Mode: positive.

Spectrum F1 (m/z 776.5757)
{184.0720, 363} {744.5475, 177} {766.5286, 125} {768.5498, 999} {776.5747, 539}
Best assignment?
Losses from the precursor: CH4O to 744.5475. Best ion formula, uncertain: C42H83NO9P+. This scan alone may not settle the call. Much of the strong signal is not assigned to this ion. RT = 6.1 min

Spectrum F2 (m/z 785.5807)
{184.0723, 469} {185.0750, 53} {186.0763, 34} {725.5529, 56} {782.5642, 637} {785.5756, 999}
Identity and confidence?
Best ion formula, uncertain: C43H82N2O8P+. Another ion of the same compound would help confirm this. RT = 6.1 min

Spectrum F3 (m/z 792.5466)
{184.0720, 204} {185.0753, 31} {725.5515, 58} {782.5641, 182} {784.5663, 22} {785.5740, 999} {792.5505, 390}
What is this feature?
Best ion formula, uncertain: C45H79NO8P+. This scan alone may not settle the call. Much of the strong signal is not assigned to this ion. RT = 6.1 min

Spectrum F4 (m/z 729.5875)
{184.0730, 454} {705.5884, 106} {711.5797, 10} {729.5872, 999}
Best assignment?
Likely the lipid SM 36:2;O2 (C41H81N2O6P, [M+H]+). RT = 6.2 min

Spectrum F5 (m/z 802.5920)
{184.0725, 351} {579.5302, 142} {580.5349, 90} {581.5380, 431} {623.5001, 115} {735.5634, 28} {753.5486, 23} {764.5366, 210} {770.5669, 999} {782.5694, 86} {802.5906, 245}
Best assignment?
Losses from the precursor: CH4O to 770.5669. Best ion formula, uncertain: C44H85NO9P+. RT = 6.3 min

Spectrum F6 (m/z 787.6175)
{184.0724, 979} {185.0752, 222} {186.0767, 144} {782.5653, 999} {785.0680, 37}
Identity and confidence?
Best ion formula, uncertain: C44H86N2O7P+. What was isolated is the M+2 isotope of that ion. RT = 6.5 min

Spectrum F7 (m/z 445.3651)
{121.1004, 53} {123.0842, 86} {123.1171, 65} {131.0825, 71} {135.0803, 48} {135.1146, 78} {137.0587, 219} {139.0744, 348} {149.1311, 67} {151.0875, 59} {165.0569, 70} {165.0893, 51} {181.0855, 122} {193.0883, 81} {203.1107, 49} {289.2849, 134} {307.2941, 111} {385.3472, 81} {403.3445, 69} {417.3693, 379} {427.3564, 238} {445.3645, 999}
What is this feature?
Losses from the precursor: H2O to 427.3564, CO to 417.3693. The ion is C29H49O3+. This scan alone may not settle the call. RT = 6.6 min

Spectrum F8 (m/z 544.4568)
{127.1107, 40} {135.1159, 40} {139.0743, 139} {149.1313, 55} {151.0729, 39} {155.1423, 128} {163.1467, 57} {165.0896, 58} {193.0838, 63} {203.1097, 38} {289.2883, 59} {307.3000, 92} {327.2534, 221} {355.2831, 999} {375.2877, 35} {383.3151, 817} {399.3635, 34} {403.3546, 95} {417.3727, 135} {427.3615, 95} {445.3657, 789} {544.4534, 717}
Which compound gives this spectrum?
Fragments: 445.3657 C29H49O3+, 383.3151 C23H43O4+, 355.2831 C21H39O4+. Best ion formula, uncertain: C31H62NO6+. RT = 6.6 min

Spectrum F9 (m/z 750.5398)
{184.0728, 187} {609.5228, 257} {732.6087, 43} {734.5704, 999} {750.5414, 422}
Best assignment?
Losses from the precursor: C2H8NO4P to 609.5228. Best ion formula, uncertain: C43H77NO7P+. Much of the strong signal is not assigned to this ion. RT = 6.7 min

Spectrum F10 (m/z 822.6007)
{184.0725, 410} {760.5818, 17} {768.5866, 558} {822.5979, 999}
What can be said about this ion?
Peaks explained: 768.5866 C44H83NO7P+, 184.0725 C5H15NO4P+. Best ion formula, uncertain: C47H85NO8P+. Class: Glycerophospholipids. RT = 6.8 min

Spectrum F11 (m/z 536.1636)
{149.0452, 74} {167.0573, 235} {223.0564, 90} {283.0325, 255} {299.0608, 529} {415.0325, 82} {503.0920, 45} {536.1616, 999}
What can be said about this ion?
Reads as siloxane background ion. RT = 6.9 min

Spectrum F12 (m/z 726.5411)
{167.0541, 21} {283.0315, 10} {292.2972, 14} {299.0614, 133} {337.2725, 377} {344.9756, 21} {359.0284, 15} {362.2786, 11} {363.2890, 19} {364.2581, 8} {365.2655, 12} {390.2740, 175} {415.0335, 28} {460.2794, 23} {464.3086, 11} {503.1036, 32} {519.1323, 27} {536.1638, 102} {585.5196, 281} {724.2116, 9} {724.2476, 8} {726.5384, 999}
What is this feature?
Ion C41H77NO7P+, likely [M+H]+ of C41H76NO7P; structure open. Class: Glycerophospholipids. This scan alone may not settle the call. RT = 6.9 min

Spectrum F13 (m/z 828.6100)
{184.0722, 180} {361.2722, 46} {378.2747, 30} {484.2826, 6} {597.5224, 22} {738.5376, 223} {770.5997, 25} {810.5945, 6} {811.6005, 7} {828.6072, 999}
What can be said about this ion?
Tentatively the lipid PC 38:3;O (C46H86NO9P, [M+H]+). This scan alone may not settle the call. RT = 7.0 min

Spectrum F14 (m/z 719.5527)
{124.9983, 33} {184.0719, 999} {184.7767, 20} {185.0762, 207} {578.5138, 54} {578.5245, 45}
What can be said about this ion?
Tentative formulas, best first: C40H76N2NaO7+ (94% of fragment height). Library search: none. RT = 7.1 min

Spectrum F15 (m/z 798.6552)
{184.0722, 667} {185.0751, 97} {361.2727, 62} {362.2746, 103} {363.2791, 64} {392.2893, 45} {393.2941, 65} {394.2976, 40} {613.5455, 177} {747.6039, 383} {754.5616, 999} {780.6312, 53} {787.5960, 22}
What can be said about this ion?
Best ion formula, uncertain: C46H90N2O6P+. What was isolated is the M+1 isotope of that ion. RT = 7.3 min

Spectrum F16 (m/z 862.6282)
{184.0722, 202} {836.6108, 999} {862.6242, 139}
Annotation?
Fragment formulas: 836.6108 C48H87NO8P+, 184.0722 C5H15NO4P+. Ion C50H89NO8P+, likely [M+H]+ of C50H88NO8P; structure open. RT = 7.4 min

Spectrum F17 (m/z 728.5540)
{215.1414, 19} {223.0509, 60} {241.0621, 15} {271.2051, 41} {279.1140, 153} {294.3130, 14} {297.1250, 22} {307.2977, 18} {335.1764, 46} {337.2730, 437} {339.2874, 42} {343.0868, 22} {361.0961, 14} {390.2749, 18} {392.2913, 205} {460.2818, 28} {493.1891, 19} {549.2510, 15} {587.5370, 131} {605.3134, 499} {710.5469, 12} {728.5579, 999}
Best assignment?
Losses from the precursor: C2H8NO4P to 587.5370. Peaks explained: 392.2913 C20H43NO4P+, 337.2730 C21H37O3+. The ion is C41H79NO7P+. Class: Glycerophospholipids. RT = 7.4 min

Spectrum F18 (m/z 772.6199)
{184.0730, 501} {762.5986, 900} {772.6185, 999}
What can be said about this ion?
Best ion formula, uncertain: C44H87NO7P+. RT = 7.6 min

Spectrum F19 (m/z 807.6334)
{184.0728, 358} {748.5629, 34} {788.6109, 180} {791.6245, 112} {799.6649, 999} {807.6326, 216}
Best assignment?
Best ion formula, uncertain: C45H89N2NaO6P+. Much of the strong signal is not assigned to this ion. RT = 7.6 min

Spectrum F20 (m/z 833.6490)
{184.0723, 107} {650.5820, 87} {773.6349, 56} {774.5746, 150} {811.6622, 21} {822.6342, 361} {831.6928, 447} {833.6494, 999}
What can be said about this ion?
Losses from the precursor: C3H9N to 774.5746. The ion is C47H91N2NaO6P+. RT = 7.6 min

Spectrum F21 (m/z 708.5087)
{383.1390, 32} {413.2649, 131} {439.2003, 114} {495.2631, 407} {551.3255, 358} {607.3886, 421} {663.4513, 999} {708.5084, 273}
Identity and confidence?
Losses from the precursor: C2H7N to 663.4513. Tentative formulas, best first: C42H72NNaO4P+ (100% of fragment height). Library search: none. RT = 7.7 min

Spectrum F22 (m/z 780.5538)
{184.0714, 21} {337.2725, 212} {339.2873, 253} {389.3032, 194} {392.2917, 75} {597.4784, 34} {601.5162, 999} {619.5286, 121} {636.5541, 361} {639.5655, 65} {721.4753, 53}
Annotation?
Best ion formula, uncertain: C44H79NO8P+. This scan alone may not settle the call. RT = 7.8 min

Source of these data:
Organism or sample type: Homo sapiens
Material: plasma
Study: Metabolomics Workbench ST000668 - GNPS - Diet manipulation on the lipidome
